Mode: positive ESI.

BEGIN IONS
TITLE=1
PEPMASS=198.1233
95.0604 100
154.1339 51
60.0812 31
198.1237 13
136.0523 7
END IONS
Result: Neutral losses: CO2 to 154.1339. Peaks explained: 154.1339 C8H16N3+, 95.0604 C5H7N2+, 60.0812 C3H10N+. Likely Hercynine, C[N+](C)(C)C(Cc1cnc[nH]1)C(=O)[O-] (C9H15N3O2, [M+H]+). Retention time: 0.3 min.
Candidates for C9H15N3O2 [M+H]+, with the chance of each: Hercynine, C[N+](C)(C)C(Cc1cnc[nH]1)C(=O)[O-], p=0.71; none of these, p=0.29

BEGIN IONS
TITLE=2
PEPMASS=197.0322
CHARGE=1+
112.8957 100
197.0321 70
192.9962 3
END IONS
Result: Composition C6H10KN2O3+; not identified further. This ion alone may not settle the call. Some main peaks are unassigned, so the spectrum may be mixed. Retention time: 0.3 min.

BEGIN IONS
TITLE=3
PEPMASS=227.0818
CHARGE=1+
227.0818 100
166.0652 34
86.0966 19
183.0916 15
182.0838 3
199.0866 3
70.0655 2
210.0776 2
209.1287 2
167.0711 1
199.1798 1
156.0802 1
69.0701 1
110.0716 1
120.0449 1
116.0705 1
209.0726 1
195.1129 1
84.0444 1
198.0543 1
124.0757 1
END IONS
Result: Neutral losses: CO2 to 183.0916. C13H11N2O2+; most likely C13H10N2O2 as [M+H]+. No structure assigned. Retention time: 0.7 min.

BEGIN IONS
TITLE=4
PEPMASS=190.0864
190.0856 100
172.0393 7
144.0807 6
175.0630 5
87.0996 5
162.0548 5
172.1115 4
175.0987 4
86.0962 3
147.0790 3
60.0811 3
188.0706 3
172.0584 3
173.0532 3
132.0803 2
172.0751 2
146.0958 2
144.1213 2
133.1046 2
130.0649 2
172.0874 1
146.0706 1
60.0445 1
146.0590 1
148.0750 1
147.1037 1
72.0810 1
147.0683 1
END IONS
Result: Neutral losses: H2O to 172.0751, C2H4 to 162.0548, CO2 to 146.0958, CH2O2 to 144.0807. Assigned ions: 172.0751 C11H10NO+, 162.0548 C9H8NO2+, 144.0807 C10H10N+, 132.0803 C9H10N+. Composition C11H12NO2+; not identified further. Retention time: 0.7 min.

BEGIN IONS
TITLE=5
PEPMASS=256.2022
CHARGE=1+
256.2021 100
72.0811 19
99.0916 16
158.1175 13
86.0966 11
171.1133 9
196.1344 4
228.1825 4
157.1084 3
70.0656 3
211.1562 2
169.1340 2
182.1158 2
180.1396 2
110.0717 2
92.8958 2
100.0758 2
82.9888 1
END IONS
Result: Ion formula probably C13H26N3O2+. This ion alone may not settle the call. Retention time: 0.9 min.

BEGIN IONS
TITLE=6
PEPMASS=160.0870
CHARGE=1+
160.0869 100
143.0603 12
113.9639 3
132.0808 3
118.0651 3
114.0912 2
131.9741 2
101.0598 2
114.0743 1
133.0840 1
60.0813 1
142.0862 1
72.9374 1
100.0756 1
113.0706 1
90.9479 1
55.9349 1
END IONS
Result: Neutral losses: NH3 to 143.0603. Ion formula probably C9H10N3+. May be an in-source fragment. Retention time: 0.9 min.

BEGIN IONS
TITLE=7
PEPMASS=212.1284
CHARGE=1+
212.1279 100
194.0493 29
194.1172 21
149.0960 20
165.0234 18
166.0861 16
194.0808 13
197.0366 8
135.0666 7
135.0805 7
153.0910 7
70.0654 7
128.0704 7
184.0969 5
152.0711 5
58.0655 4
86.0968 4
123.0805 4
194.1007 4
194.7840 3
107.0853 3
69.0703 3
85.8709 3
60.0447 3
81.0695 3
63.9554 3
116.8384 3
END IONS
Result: Neutral losses: H2O to 194.1172, C2H4 to 184.0969, C2H6O to 166.0861. Ion formula probably C11H18NO3+. Retention time: 1.0 min.

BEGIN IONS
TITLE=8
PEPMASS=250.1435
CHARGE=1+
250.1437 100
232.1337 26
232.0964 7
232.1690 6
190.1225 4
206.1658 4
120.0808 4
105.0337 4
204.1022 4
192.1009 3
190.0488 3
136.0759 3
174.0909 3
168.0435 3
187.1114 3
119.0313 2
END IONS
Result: Neutral losses: H2O to 232.1337, C2H6O to 204.1022, C2H4O2 to 190.1225. Ion formula probably C14H20NO3+. Retention time: 1.1 min.

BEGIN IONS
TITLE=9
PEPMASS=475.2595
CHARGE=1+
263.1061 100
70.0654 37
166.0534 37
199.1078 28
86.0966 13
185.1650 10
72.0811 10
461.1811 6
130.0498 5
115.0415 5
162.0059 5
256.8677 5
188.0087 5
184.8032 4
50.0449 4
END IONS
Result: Fragments with one fitting formula: 130.0498 C5H8NO3+, 86.0966 C5H12N+, 72.0811 C4H10N+, 70.0654 C4H8N+. Retention time: 1.6 min.

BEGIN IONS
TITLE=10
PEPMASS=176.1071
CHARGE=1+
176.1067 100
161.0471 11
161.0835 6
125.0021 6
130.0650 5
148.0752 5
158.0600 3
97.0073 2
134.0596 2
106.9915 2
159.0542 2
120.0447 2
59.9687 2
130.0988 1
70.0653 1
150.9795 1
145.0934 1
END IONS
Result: Neutral losses: C2H4 to 148.0752, C3H6 to 134.0596, C2H6O to 130.0650, C4H8 to 120.0447. C11H14NO+; most likely C11H13NO as [M+H]+. No structure assigned. Retention time: 1.6 min.

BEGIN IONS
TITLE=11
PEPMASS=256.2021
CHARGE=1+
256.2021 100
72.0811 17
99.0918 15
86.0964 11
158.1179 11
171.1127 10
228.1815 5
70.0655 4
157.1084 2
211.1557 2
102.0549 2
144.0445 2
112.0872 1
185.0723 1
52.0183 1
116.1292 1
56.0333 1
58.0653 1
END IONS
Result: Fragments with one fitting formula: 171.1127 C8H15N2O2+, 158.1179 C8H16NO2+, 112.0872 C5H10N3+, 102.0549 C4H8NO2+, 99.0918 C5H11N2+, 86.0964 C5H12N+, 72.0811 C4H10N+, 70.0655 C4H8N+. Ranked ion formulas (unconfirmed): C13H26N3O2+ (71% of fragment height). Retention time: 1.9 min.

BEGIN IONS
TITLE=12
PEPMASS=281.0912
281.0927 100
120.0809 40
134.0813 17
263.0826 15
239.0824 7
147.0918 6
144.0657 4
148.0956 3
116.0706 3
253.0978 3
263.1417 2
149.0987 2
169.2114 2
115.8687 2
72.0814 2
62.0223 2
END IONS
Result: Fragments with one fitting formula: 147.0918 C9H11N2+, 144.0657 C6H10NO3+, 134.0813 C5H12NO3+, 120.0809 C8H10N+, 116.0706 C5H10NO2+. Ranked ion formulas (unconfirmed): C16H13N2O3+ (53% of fragment height). If right, neutral C16H12N2O3, [M+H]+. Retention time: 2.0 min.

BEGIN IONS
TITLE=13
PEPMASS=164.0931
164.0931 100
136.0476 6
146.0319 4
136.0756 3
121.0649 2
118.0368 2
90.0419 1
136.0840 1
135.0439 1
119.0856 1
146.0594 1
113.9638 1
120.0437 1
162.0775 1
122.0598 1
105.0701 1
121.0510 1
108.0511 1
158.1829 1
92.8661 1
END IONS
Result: Ion formula probably C7H10N5+. Retention time: 2.1 min.

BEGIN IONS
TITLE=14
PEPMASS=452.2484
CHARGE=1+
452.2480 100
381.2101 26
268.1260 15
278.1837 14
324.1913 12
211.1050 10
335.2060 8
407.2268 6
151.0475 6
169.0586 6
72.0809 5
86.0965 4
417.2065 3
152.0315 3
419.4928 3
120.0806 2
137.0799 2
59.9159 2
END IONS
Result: Neutral losses: CH3NO to 407.2268. C19H35N5NaO6+; most likely C19H35N5O6 as [M+Na]+. No structure assigned. This ion alone may not settle the call. Retention time: 2.2 min.

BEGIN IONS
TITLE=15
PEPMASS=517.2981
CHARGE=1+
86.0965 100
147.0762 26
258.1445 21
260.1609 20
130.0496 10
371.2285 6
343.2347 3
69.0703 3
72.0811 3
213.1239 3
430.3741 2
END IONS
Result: Ion formula probably C22H41N6O8+. Retention time: 2.2 min.
Candidates for C22H40N6O8 [M+H]+, with the chance of each: CC(C)CC(NC(=O)C(NC(=O)C(C)NC(=O)C(N)CO)C(C)C)C(=O)NC(CCC(N)=O)C(=O)O, p=0.06; CCC(C)C(N)C(=O)NC(CO)C(=O)NC(C(=O)NC(C)C(=O)NC(CC(N)=O)C(=O)O)C(C)CC, p=0.06; CCC(C)C(N)C(=O)NC(CO)C(=O)NCC(=O)NC(C(=O)NC(CCC(N)=O)C(=O)O)C(C)CC (in silico), p=0.03; CCC(C)C(N)C(=O)NC(CO)C(=O)NCC(=O)NC(CC(C)C)C(=O)NC(CCC(N)=O)C(=O)O (in silico), p=0.03; none of these, p=0.82

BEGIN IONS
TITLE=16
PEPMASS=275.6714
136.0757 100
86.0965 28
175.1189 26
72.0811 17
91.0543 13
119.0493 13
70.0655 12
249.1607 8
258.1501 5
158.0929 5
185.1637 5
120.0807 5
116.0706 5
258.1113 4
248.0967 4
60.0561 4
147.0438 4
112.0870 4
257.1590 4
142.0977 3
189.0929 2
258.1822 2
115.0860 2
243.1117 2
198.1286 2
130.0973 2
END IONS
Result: Fragments with one fitting formula: 72.0811 C4H10N+, 70.0655 C4H8N+. Retention time: 2.3 min.

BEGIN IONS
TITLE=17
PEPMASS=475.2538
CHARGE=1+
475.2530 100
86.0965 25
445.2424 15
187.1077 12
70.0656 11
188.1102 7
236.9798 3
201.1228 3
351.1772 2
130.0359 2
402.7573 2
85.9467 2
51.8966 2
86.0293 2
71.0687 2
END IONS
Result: Neutral losses: CH2O to 445.2424. Ion formula probably C22H36N4NaO6+. This ion alone may not settle the call. Retention time: 2.3 min.

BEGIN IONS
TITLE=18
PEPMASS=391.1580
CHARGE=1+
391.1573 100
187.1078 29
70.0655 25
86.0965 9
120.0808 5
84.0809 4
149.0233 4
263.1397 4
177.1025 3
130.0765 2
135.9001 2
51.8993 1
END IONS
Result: Fragments with one fitting formula: 120.0808 C8H10N+, 86.0965 C5H12N+, 84.0809 C5H10N+, 70.0655 C4H8N+. Retention time: 2.3 min.

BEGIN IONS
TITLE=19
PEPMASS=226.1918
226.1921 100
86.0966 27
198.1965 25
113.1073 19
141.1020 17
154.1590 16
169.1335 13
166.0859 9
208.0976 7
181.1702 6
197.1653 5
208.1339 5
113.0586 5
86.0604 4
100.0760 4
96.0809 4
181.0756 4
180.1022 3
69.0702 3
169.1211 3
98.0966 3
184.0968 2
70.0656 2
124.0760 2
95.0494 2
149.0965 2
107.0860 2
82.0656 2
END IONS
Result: Neutral losses: CO to 198.1965, CH3NO to 181.1702. Fragments with one fitting formula: 169.1335 C9H17N2O+, 154.1590 C10H20N+, 141.1020 C7H13N2O+, 113.1073 C6H13N2+, 100.0760 C5H10NO+, 96.0809 C6H10N+, 86.0966 C5H12N+, 86.0604 C4H8NO+. Ranked ion formulas (unconfirmed): C12H24N3O+ (79% of fragment height). Retention time: 2.4 min.

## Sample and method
Source given for the study: environmental samples
Instrument: Q Exactive
Study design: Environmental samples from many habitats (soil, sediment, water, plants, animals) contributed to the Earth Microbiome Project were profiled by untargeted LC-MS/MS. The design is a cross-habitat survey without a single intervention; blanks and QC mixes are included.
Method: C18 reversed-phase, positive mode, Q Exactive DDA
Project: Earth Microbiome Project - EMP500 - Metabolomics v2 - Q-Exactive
